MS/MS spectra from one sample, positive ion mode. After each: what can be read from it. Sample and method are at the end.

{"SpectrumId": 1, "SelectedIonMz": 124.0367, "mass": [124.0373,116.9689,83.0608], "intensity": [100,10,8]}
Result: Ion formula probably C4H7NNaO2+. A better scan would help confirm this. Elutes at 462 s.

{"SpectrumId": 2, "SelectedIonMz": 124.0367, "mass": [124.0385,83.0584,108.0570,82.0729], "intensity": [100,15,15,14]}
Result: Ion formula probably C4H7NNaO2+. A better scan would help confirm this. Elutes at 464 s.

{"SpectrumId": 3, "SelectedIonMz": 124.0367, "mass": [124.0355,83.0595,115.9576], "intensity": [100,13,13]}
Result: Ion formula probably C4H7NNaO2+. A better scan would help confirm this. Elutes at 461 s.

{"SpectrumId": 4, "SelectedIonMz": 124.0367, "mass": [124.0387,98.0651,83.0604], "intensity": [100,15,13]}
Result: Ion formula probably C4H7NNaO2+. A better scan would help confirm this. Elutes at 454 s.

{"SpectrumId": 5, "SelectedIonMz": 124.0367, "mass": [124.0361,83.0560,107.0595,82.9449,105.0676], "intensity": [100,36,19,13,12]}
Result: Ion formula probably C4H7NNaO2+. A better scan would help confirm this. Elutes at 460 s.

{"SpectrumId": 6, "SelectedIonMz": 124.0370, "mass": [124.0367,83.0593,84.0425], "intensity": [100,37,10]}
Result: Ion formula probably C4H7NNaO2+. A better scan would help confirm this. Elutes at 456 s.

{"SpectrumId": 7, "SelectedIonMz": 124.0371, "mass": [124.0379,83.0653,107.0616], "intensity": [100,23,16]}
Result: Ion formula probably C4H7NNaO2+. A better scan would help confirm this. Elutes at 456 s.

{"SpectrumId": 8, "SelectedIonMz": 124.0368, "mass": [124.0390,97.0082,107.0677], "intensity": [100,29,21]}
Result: Ion formula probably C4H7NNaO2+. A better scan would help confirm this. Elutes at 462 s.

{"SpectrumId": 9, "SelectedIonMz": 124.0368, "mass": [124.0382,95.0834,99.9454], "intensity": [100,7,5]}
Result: Ion formula probably C4H7NNaO2+. A better scan would help confirm this. Elutes at 459 s.

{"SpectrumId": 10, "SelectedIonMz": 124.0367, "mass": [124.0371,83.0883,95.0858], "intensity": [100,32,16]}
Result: Ion formula probably C4H7NNaO2+. A better scan would help confirm this. Elutes at 455 s.

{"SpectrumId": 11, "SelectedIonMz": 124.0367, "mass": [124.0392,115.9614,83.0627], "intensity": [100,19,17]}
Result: Ion formula probably C4H7NNaO2+. A better scan would help confirm this. Elutes at 460 s.

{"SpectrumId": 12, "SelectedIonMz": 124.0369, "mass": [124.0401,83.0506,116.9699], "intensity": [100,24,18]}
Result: Ion formula probably C4H7NNaO2+. A better scan would help confirm this. Elutes at 466 s.

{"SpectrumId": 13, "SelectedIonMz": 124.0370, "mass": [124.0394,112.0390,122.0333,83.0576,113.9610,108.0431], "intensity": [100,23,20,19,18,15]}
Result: Ion formula probably C4H7NNaO2+. A better scan would help confirm this. Elutes at 457 s.

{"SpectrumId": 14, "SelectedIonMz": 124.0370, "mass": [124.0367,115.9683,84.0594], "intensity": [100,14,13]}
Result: Ion formula probably C4H7NNaO2+. A better scan would help confirm this. Elutes at 458 s.

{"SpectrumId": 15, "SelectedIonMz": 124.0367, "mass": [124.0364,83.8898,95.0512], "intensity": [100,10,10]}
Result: Ion formula probably C4H7NNaO2+. A better scan would help confirm this. Elutes at 463 s.

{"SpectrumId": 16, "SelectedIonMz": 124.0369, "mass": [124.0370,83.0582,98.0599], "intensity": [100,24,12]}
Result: Ion formula probably C4H7NNaO2+. A better scan would help confirm this. Elutes at 457 s.
